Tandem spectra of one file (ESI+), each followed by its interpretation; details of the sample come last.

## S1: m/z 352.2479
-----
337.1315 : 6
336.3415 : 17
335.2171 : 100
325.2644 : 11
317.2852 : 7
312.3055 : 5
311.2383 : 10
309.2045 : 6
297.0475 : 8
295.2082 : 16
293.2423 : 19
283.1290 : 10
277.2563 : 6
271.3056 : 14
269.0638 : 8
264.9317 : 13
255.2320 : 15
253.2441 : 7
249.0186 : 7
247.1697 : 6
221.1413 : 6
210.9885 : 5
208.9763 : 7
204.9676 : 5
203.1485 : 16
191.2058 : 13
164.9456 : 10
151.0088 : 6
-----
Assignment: Tentative composition C20H34NO4+. Some main peaks are unassigned, so the spectrum may be mixed. Observed at 5437 s. CE 35.

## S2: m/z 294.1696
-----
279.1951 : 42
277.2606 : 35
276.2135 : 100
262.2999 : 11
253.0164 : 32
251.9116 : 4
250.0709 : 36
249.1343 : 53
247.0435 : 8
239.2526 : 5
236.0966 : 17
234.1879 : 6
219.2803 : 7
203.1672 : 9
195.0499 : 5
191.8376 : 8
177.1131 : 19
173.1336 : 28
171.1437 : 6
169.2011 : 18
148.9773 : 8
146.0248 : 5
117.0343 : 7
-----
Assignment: Composition C16H24NO4+; not identified further. A better scan would help confirm this. Some main peaks are unassigned, so the spectrum may be mixed. Observed at 5351 s. CE 35.

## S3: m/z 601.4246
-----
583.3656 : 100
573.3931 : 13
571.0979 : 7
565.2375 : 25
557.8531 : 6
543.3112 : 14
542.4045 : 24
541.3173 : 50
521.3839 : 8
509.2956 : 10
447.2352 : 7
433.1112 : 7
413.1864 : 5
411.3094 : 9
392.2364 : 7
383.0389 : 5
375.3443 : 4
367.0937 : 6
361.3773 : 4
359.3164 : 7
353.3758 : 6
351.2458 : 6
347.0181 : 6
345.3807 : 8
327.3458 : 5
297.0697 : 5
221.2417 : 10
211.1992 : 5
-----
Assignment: Tentative composition C40H57O4+. Some main peaks are unassigned, so the spectrum may be mixed. Observed at 5493 s. CE 35.

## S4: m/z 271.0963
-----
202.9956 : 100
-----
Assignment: Composition C16H15O4+; not identified further. A better scan would help confirm this. Some main peaks are unassigned, so the spectrum may be mixed. Observed at 5345 s. CE 35.

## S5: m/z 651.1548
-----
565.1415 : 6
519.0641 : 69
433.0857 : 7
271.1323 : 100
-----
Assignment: Formula candidates: C23H32N4O16P+ (89% of fragment height). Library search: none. Observed at 5511 s. CE 35.

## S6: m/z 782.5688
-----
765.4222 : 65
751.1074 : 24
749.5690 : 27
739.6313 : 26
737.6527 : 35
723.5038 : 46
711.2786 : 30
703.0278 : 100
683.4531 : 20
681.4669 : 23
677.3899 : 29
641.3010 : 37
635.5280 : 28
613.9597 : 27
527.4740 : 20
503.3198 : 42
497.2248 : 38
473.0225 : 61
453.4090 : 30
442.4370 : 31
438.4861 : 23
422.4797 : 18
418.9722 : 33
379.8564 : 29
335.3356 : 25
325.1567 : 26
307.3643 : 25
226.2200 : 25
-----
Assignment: Tentative composition C44H81NO8P+. A better scan would help confirm this. Some main peaks are unassigned, so the spectrum may be mixed. Observed at 5499 s. CE 35.

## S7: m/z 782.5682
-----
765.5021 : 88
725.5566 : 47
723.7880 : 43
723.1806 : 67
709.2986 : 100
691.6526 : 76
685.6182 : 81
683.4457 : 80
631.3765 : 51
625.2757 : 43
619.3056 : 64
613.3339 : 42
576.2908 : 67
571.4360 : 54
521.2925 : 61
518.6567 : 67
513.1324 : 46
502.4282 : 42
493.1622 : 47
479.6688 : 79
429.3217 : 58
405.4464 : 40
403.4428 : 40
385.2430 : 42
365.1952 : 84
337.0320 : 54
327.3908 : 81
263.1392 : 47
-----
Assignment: Tentative composition C44H81NO8P+. A better scan would help confirm this. Some main peaks are unassigned, so the spectrum may be mixed. Observed at 5430 s. CE 35.

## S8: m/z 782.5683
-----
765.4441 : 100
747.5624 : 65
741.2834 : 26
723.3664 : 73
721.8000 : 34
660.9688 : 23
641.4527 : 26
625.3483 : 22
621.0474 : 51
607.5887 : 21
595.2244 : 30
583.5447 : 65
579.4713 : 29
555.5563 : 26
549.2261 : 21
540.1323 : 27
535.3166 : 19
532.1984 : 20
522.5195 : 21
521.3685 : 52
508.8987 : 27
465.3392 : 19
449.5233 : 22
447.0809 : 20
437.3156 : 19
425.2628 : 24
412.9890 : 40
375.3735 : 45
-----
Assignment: Tentative composition C44H81NO8P+. Some main peaks are unassigned, so the spectrum may be mixed. Observed at 5399 s. CE 35.

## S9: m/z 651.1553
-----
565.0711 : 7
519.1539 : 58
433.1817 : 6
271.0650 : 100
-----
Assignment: Tentative composition C27H32NaO17+. A better scan would help confirm this. Observed at 5474 s. CE 35.
Assigned peaks: 271.0650 = C8H15O10+

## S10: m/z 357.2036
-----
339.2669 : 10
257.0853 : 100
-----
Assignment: Tentative composition C20H30NaO4+. This ion alone may not settle the call. Some main peaks are unassigned, so the spectrum may be mixed. Observed at 5439 s. CE 35.

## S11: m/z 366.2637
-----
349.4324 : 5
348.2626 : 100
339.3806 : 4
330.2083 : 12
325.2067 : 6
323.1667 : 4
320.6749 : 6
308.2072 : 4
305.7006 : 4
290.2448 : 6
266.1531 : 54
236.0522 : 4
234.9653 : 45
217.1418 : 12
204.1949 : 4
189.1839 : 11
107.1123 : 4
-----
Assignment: Tentative composition C21H36NO4+. A better scan would help confirm this. Some main peaks are unassigned, so the spectrum may be mixed. Observed at 5444 s. CE 35.

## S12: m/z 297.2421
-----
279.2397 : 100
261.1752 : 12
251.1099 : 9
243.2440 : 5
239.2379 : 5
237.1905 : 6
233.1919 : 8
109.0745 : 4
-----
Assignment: Tentative composition C18H33O3+. A better scan would help confirm this. Some main peaks are unassigned, so the spectrum may be mixed. Observed at 5370 s. CE 35.

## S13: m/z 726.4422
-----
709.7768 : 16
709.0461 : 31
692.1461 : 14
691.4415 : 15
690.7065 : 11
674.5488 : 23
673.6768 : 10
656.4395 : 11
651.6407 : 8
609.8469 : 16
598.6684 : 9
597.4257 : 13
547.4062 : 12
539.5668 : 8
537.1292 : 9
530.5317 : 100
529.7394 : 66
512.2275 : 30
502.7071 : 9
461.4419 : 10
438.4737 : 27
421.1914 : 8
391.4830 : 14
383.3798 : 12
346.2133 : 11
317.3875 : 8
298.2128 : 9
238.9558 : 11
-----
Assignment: Tentative composition C38H64NO12+. This ion alone may not settle the call. Some main peaks are unassigned, so the spectrum may be mixed. Observed at 5439 s. CE 35.

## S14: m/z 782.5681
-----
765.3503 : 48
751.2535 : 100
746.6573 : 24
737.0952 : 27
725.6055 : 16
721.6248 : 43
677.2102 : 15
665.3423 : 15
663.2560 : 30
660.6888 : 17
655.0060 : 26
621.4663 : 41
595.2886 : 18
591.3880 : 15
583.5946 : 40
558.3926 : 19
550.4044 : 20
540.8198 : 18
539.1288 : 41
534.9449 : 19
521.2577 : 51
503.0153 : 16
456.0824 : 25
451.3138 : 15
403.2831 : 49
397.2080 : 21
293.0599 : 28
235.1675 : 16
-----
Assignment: Tentative composition C44H81NO8P+. Some main peaks are unassigned, so the spectrum may be mixed. Observed at 5364 s. CE 35.

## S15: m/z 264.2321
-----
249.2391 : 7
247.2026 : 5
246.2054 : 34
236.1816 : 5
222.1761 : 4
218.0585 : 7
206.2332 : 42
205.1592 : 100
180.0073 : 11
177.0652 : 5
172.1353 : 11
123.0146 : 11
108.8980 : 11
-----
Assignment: Tentative composition C17H30NO+. Some main peaks are unassigned, so the spectrum may be mixed. Observed at 5524 s. CE 35.

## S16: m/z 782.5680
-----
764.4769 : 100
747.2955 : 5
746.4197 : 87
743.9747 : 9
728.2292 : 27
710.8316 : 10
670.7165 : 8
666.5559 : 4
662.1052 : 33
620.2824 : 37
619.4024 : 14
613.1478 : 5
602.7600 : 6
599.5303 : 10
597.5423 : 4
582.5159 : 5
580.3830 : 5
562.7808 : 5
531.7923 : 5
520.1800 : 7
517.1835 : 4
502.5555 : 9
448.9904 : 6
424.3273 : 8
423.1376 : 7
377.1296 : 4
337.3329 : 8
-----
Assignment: Tentative composition C44H81NO8P+. A better scan would help confirm this. Some main peaks are unassigned, so the spectrum may be mixed. Observed at 5452 s. CE 35.

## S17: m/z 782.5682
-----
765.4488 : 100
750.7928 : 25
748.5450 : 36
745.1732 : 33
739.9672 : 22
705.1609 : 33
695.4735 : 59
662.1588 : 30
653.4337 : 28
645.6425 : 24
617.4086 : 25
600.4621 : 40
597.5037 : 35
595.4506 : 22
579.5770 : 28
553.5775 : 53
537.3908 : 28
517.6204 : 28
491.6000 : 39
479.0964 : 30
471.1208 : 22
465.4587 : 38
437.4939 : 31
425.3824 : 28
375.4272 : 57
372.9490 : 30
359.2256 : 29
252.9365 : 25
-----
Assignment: Tentative composition C44H81NO8P+. Some main peaks are unassigned, so the spectrum may be mixed. Observed at 5333 s. CE 35.

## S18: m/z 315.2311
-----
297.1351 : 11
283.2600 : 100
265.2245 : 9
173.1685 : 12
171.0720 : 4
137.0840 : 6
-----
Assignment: Tentative composition C21H31O2+. A better scan would help confirm this. Some main peaks are unassigned, so the spectrum may be mixed. Observed at 5477 s. CE 35.

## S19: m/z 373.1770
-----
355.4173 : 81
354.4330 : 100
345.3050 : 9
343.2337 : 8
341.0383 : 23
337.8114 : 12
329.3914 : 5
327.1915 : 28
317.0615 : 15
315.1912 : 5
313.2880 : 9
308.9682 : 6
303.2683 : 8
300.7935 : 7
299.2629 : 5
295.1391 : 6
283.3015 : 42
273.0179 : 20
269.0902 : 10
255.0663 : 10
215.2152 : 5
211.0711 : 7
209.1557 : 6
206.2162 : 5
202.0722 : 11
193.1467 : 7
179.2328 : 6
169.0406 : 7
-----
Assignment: Tentative composition C20H30KO4+. This ion alone may not settle the call. Some main peaks are unassigned, so the spectrum may be mixed. Observed at 5439 s. CE 35.

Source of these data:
Listed for the study as a whole: Petroselinum crispum, blank sample
Acquired on: LTQ-FT (Thermo Fisher Scientific)
Sample metadata: tissue: shoot; treatment: greenhouse grown, 15N labeled; cultivar: Paramount
Project: LC-MS analysis of parsley
